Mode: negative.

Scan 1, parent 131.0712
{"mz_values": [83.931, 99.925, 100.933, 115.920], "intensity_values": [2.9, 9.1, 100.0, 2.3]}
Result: Reads as inorganic or metal-containing ion. The spectrum may be mixed. RT 8.3 min. Collision energy 35.

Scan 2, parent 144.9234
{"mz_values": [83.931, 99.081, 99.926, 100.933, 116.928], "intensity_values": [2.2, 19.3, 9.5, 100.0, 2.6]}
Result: Reads as inorganic or metal-containing ion. The spectrum may be mixed. RT 8.4 min. Collision energy 35.

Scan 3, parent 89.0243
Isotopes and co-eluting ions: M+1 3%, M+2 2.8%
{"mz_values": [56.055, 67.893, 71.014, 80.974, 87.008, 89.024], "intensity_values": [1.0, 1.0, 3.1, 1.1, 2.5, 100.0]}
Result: Ion C3H5O3-, likely [M-H]- of C3H6O3; structure open. RT 8.3 min. Collision energy 35.

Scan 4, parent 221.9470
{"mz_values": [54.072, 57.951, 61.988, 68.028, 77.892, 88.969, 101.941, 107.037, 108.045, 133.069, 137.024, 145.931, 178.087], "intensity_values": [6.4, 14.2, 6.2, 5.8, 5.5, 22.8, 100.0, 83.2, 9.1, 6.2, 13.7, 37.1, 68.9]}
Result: Reads as inorganic or metal-containing ion. RT 8.4 min. Collision energy 35.

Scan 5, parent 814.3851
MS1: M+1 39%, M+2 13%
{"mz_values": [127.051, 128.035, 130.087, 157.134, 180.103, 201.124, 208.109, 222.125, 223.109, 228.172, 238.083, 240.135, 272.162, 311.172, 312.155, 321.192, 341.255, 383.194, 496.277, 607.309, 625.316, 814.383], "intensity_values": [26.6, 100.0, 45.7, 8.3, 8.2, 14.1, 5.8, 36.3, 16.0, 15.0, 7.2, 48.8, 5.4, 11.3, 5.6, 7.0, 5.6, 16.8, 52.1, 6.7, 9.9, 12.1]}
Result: No confident match or formula. RT 8.5 min. Collision energy 35.

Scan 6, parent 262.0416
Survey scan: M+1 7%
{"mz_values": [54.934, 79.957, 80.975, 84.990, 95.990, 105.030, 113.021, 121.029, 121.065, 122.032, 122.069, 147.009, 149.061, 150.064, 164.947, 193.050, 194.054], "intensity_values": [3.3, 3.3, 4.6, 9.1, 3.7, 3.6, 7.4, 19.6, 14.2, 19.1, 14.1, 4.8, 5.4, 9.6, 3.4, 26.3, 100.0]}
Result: Reads as inorganic or metal-containing ion. This scan alone may not settle the call. RT 8.3 min. Collision energy 35.

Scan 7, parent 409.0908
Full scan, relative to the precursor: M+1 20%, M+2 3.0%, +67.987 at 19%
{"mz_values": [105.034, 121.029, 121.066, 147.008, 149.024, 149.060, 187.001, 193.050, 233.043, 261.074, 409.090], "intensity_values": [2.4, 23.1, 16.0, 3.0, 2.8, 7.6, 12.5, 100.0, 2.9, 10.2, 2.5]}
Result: Ion C20H18NaO8-, likely [M+Na-2H]- of C20H20O8; structure open. This ion alone may not settle the call. RT 8.3 min. Collision energy 35.
Peak formulas, by exact mass: 409.090 = C20H18NaO8- precursor | 261.074 = C12H14NaO5- loss of C8H4O3 | 193.050 = C10H9O4- | 149.060 = C9H9O2- | 121.066 = C8H9O- | 121.029 = C7H5O2-

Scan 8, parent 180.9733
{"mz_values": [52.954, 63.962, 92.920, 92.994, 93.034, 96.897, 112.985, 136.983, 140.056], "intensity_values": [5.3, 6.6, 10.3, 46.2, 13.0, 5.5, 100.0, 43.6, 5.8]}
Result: Reads as inorganic or metal-containing ion. The spectrum may be mixed. RT 8.5 min. Collision energy 35.

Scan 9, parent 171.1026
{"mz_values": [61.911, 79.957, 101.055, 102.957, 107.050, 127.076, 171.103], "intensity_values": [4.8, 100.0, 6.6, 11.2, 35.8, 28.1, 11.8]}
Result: Tentative composition C9H15O3-. The spectrum may be mixed. RT 8.5 min. Collision energy 35.

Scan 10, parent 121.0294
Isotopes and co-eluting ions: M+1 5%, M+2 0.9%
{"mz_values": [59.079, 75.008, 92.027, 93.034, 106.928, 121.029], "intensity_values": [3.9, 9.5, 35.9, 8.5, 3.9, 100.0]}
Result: Tentatively 4-hydroxybenzaldehyde, O=Cc1ccc(O)cc1 or a related isomer (C7H6O2, [M-H]-). Likely class: Organooxygen compounds. RT 8.3 min. Collision energy 35.
Candidates for C7H6O2 [M-H]-, with the chance of each: 4-hydroxybenzaldehyde, O=Cc1ccc(O)cc1: 0.49 | 3-Hydroxybenzaldehyde, O=Cc1cccc(O)c1: 0.18 | 3-(hydroxymethylidene)cyclopenta-1,4-diene-1-carbaldehyde, O=CC1=CC(=CO)C=C1: 0.04 | none of these: 0.29
Peak formulas, by exact mass: 121.029 = C7H5O2- precursor | 93.034 = C6H5O- loss of CO | 92.027 = C6H4O-•

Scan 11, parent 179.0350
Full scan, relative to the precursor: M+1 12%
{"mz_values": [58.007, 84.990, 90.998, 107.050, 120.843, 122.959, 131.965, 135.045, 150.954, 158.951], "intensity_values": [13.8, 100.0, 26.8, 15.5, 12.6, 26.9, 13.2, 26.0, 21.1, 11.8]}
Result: Ion C9H7O4-, likely [M-H]- of C9H8O4; structure open. Much of the strong signal is not assigned to this ion. RT 8.3 min. Collision energy 35.

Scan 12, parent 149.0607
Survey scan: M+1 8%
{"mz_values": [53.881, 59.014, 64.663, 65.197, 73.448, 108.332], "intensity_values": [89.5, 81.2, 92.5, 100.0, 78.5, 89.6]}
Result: The ion is C9H9O2-. This scan alone may not settle the call. Much of the strong signal is not assigned to this ion. RT 8.3 min. Collision energy 35.

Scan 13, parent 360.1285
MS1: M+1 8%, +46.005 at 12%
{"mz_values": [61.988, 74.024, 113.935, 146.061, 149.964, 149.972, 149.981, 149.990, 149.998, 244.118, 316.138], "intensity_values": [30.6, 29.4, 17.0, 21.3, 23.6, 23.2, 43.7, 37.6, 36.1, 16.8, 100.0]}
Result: Tentative composition C18H19N2O6-. What was isolated is the M+1 isotope of that ion. RT 8.5 min. Collision energy 35.

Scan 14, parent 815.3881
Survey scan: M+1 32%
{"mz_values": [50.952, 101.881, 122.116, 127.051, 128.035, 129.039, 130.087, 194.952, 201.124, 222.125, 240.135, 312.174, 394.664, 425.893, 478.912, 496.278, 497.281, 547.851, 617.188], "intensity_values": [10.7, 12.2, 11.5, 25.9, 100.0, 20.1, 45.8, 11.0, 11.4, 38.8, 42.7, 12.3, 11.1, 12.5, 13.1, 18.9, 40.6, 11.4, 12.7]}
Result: No confident match or formula. RT 8.5 min. Collision energy 35.

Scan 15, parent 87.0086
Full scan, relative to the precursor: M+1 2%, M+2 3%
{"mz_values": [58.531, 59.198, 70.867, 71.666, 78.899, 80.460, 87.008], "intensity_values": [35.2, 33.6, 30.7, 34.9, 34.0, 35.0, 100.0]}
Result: The ion is C3H3O3-. May be an in-source fragment. Much of the strong signal is not assigned to this ion. RT 8.4 min. Collision energy 35.

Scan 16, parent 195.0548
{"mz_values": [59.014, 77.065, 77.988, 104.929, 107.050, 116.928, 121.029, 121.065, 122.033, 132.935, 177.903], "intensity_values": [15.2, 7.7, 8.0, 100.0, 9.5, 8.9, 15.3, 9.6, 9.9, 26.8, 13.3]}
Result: Unassigned. The spectrum may be mixed. RT 8.4 min. Collision energy 35.

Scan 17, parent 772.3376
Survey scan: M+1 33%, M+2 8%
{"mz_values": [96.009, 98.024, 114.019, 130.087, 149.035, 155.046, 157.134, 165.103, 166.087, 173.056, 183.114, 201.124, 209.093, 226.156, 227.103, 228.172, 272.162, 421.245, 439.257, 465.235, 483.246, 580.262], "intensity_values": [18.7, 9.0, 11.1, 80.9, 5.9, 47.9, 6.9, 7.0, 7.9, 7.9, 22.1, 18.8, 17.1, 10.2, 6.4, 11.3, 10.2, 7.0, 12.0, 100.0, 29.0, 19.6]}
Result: Ion C32H50N7O15-, likely [M-H]- of C32H51N7O15; structure open. RT 8.5 min. Collision energy 35.
Peak formulas, by exact mass: 580.262 = C26H38N5O10- loss of C6H12N2O5 | 465.235 = C22H33N4O7- | 421.245 = C21H33N4O5- | 228.172 = C11H22N3O2- | 227.103 = C10H15N2O4- | 226.156 = C11H20N3O2- | 209.093 = C10H13N2O3- | 201.124 = C9H17N2O3- | 183.114 = C9H15N2O2- | 173.056 = C6H9N2O4- | 166.087 = C9H12NO2- | 165.103 = C9H13N2O- | 157.134 = C8H17N2O- | 155.046 = C6H7N2O3- | 149.035 = C7H5N2O2- | 130.087 = C6H12NO2- | 114.019 = C4H4NO3- | 98.024 = C4H4NO2- | 96.009 = C4H2NO2-

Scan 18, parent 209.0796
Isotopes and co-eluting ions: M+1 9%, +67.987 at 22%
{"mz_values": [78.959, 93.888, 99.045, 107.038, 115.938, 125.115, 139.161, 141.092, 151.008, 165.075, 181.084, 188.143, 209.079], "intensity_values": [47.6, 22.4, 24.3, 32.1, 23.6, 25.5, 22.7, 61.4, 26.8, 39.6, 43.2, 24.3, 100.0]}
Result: The ion is C9H14NaO4-. This ion alone may not settle the call. Much of the strong signal is not assigned to this ion. RT 8.4 min. Collision energy 35.

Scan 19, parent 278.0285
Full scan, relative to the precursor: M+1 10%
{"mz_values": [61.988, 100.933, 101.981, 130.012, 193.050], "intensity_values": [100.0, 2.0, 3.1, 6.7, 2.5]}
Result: Formula candidates: C5H13NO10P- (score 0.54, explains 50%). RT 8.3 min. Collision energy 35.

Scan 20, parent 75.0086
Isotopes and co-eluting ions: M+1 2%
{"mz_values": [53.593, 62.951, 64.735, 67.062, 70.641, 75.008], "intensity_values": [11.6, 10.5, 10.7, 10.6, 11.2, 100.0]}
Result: The ion is C2H3O3-. May be an in-source fragment. RT 8.5 min. Collision energy 35.

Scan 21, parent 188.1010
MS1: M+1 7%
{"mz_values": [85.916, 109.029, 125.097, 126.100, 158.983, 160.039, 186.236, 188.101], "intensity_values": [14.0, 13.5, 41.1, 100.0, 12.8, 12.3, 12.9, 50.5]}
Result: The ion is C9H15O4-. What was isolated is the M+1 isotope of that ion. RT 8.4 min. Collision energy 35.

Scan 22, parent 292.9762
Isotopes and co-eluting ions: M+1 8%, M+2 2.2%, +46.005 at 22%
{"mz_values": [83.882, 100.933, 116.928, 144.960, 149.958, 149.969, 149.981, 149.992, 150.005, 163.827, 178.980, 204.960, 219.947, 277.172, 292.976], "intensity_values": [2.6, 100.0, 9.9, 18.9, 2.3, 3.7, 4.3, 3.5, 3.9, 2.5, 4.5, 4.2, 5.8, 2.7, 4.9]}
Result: Reads as inorganic or metal-containing ion. RT 8.3 min. Collision energy 35.

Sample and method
Organism: Homo sapiens
MS platform: Thermo Fusion Tribrid Orbitrap
Study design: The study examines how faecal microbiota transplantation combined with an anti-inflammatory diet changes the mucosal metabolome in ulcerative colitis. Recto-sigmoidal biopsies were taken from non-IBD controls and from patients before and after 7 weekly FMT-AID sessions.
Run details: clinical group: ulcerative colitis; treatment: before FMT-AID; material: colon biopsy; chromatography: Reversed phase; ACQUITY UPLC CSH C18 (100 x 1 mm, 1.7 um); factor: Pre-FMT
Project: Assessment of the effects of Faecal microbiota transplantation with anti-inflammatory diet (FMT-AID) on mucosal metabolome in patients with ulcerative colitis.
